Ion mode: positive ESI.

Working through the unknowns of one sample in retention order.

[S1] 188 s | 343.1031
99.0429:5(C5H7O2+)  109.0303:6  109.0632:4  111.0796:4(C7H11O+)  123.0800:4(C8H11O+)  127.0408:4  128.0712:3  133.0651:4  135.0796:5(C9H11O+)  139.0786:4  155.1045:4  181.0492:100(C9H9O4+ (loss of C6H10O5))  182.0535:10  183.0997:11  199.0622:5  211.1339:4  225.1142:6  264.1359:5  265.1993:4  283.0767:5  307.1930:7  309.1668:4  325.0909:22(C15H17O8+ (loss of H2O))  325.1585:5  325.1881:4  341.1543:7  341.1962:5  343.0995:12(precursor)
Interpretation: Ion formula probably C15H19O9+.

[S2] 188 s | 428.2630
80.0535:9  87.0443:11(C4H7O2+)  89.0598:97(C4H9O2+)  90.0636:11  102.0675:14  124.0817:15  133.0865:100(C6H13O3+)  145.0984:7  146.0956:19(C10H12N+)  148.1174:8  155.1014:31  168.1079:15  177.1109:86(C8H17O4+)  181.1194:8  199.1237:12  221.1364:36  239.0921:8(C12H15O5+ (loss of C10H23NO2))  239.1470:10  243.1556:10  265.1628:10(C12H25O6+ (loss of C10H13NO))  277.0953:7  287.1736:9  293.1778:8  353.2242:8  356.1165:9  373.1942:8  425.2492:6  426.2466:15
Interpretation: Ion formula probably C22H38NO7+. This scan alone may not settle the call.

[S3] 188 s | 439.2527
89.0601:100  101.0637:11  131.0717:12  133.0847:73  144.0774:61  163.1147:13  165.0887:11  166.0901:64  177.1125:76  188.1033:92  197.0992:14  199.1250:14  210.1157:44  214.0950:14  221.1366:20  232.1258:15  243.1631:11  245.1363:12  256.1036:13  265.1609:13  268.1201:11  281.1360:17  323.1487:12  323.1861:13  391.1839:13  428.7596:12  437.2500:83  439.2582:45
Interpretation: By mass alone: 89.0601 C4H9O2+. Often a marker: 89.0601 (polyethylene glycol unit); isomers are possible.

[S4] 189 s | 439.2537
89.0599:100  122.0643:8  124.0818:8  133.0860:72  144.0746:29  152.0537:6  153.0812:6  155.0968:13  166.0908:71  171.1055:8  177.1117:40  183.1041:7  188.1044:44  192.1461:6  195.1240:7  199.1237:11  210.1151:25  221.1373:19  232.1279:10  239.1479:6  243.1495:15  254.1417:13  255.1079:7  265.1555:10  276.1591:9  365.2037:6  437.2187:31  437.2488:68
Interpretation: By mass alone: 133.0860 C6H13O3+, 89.0599 C4H9O2+. Often a marker: 133.0860 (polyethylene glycol unit), 89.0599 (polyethylene glycol unit); isomers are possible.

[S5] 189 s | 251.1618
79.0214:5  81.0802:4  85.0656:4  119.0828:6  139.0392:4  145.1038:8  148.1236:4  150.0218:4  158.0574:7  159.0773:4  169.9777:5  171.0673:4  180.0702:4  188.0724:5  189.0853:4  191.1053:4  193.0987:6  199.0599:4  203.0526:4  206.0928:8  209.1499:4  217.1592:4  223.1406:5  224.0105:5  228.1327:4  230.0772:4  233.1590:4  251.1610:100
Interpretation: Ion formula probably C13H24NaO3+. This scan alone may not settle the call.

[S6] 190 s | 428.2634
80.0562:7  89.0604:72(C4H9O2+)  102.0683:14  115.0408:7  124.0785:10  127.0705:11  133.0859:100(C6H13O3+)  139.0868:7  146.0947:21  155.1007:45  161.1306:9  163.1042:9  168.1092:11  177.1123:77(C8H17O4+)  185.0899:8  199.1268:30  207.0980:8  221.1384:19(C10H21O5+)  225.1642:10(C17H21+)  243.1428:8  265.1711:9  283.1847:9  333.1582:9  348.0906:8  359.1858:7  373.2411:8  425.2255:8  426.2327:17
Interpretation: Ion formula probably C22H38NO7+. This scan alone may not settle the call.

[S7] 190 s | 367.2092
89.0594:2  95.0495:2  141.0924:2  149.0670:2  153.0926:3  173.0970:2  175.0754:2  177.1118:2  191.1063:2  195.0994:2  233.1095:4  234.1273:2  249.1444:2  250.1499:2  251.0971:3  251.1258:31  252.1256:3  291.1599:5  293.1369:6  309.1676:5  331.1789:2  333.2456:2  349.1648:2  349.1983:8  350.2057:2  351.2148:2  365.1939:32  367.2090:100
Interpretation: Ion formula probably C18H32NaO6+.

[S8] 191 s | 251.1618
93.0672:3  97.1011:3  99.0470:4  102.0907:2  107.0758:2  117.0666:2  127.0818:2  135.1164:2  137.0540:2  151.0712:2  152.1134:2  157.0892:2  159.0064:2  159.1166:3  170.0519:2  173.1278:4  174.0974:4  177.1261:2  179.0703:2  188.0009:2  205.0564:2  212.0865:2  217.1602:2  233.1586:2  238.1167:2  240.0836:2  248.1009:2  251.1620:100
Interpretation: Ion formula probably C13H24NaO3+. This scan alone may not settle the call.

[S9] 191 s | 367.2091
91.0535:2(C7H7+)  97.0669:2  109.1022:2  111.0441:2(C6H7O2+)  125.0947:2  153.0901:2(C9H13O2+)  167.0661:5  195.1020:2(C11H15O3+ (loss of C7H17NaO3))  221.1135:2(C11H18NaO3+ (loss of C7H14O3))  223.0891:3  225.1051:2  251.1255:34(C12H20NaO4+ (loss of C6H12O2))  252.1296:4  265.1373:3  276.1323:2  291.1555:7(C15H24NaO4+ (loss of C3H8O2))  293.1364:6(C14H22NaO5+ (loss of C4H10O))  309.1678:9  309.2039:2(C16H30NaO4+ (loss of C2H2O2))  331.1611:2  331.1882:2  347.1866:3  348.1857:2  349.2015:7  351.1786:2(C17H28NaO6+ (loss of CH4))  365.1396:2  365.1938:34  367.2084:100(precursor)
Interpretation: Ion formula probably C18H32NaO6+.

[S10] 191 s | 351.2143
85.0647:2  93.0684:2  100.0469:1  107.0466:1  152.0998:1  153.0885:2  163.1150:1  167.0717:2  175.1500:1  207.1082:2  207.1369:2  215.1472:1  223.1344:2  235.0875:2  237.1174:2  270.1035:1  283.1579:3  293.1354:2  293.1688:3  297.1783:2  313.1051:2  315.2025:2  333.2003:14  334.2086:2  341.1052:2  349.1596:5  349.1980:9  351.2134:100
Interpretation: Ion formula probably C18H32NaO5+. The call may need more than this one scan.

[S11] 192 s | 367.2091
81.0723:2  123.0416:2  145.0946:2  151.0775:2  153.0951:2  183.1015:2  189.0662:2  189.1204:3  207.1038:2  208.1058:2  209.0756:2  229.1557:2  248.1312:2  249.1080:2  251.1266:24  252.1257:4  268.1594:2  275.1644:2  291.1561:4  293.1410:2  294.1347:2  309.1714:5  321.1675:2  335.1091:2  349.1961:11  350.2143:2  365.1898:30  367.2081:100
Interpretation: Ion formula probably C18H32NaO6+.

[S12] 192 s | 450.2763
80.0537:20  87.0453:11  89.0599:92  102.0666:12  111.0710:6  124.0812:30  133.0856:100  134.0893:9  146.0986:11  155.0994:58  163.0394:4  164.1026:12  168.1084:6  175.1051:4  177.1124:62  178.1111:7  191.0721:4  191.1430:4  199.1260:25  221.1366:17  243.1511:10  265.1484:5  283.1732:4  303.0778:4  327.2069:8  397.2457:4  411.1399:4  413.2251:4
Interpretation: By mass alone: 133.0856 C6H13O3+, 89.0599 C4H9O2+. Often a marker: 133.0856 (polyethylene glycol unit), 89.0599 (polyethylene glycol unit); isomers are possible.

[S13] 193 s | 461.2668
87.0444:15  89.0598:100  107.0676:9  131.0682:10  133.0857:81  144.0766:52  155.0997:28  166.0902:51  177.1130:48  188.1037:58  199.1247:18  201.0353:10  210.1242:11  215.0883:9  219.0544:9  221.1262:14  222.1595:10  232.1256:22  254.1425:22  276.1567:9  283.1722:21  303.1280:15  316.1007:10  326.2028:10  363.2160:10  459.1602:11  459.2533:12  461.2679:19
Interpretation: By mass alone: 144.0766 C5H10N3O2+, 133.0857 C6H13O3+, 89.0598 C4H9O2+, 87.0444 C4H7O2+. Often a marker: 133.0857 (polyethylene glycol unit), 89.0598 (polyethylene glycol unit); isomers are possible.

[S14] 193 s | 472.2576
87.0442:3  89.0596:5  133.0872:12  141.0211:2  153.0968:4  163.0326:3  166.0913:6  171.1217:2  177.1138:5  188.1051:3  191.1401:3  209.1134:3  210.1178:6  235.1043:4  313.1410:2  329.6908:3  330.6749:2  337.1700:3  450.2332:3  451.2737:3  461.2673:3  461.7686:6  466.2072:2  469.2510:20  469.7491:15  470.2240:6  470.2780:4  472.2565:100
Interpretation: By mass alone: 89.0596 C4H9O2+, 87.0442 C4H7O2+. Often a marker: 89.0596 (polyethylene glycol unit); isomers are possible.

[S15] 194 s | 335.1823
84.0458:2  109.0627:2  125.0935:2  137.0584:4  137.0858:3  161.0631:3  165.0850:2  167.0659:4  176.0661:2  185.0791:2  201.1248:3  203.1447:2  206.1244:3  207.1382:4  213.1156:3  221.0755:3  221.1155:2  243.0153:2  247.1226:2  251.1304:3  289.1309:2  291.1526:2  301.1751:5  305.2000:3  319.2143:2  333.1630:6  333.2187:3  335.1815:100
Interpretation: Ion formula probably C17H28NaO5+. This scan alone may not settle the call.

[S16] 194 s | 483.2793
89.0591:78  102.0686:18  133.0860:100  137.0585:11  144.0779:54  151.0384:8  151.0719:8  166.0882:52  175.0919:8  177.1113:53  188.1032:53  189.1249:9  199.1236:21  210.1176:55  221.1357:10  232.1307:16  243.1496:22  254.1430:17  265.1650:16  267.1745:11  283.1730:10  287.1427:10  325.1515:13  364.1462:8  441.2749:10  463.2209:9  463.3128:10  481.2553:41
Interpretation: By mass alone: 133.0860 C6H13O3+, 89.0591 C4H9O2+. Often a marker: 133.0860 (polyethylene glycol unit), 89.0591 (polyethylene glycol unit); isomers are possible.

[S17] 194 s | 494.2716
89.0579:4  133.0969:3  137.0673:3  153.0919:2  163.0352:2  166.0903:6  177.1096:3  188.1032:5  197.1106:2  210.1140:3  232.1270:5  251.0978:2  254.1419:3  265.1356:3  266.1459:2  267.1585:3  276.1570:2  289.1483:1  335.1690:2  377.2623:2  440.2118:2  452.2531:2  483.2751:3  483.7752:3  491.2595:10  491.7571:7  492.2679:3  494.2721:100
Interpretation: Ion formula probably C24H41NNaO8+. Another ion of the same compound would help confirm this.

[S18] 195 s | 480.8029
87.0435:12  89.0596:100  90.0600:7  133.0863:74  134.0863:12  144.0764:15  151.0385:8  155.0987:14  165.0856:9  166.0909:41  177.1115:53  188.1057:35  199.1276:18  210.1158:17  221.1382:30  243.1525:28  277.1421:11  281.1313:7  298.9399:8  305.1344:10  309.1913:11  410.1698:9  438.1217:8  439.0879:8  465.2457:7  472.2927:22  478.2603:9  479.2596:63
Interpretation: By mass alone: 144.0764 C5H10N3O2+, 133.0863 C6H13O3+, 89.0596 C4H9O2+, 87.0435 C4H7O2+. Often a marker: 133.0863 (polyethylene glycol unit), 89.0596 (polyethylene glycol unit); isomers are possible.

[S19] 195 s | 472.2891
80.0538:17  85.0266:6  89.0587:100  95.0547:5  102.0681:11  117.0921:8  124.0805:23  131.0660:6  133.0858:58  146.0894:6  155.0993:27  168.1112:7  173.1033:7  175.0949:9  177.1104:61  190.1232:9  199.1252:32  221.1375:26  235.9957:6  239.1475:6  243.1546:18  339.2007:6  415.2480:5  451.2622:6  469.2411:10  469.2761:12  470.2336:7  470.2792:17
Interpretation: Ion formula probably C24H42NO8+. This scan alone may not settle the call.
